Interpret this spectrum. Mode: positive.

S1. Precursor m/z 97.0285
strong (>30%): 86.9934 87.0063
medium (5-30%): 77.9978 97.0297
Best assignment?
Ion formula probably C5H5O2+. A better scan would help confirm this. It comes off at 11.0 min.

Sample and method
Species named by the depositors: Escherichia coli
Acquired on: maXis 4G
Preparation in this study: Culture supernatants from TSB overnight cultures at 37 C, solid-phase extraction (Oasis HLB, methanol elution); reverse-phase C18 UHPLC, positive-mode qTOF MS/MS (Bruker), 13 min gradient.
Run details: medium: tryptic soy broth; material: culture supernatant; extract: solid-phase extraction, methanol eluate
Dataset: AMG Bloom Attack
Keywords: bacteria, cultures, bloom
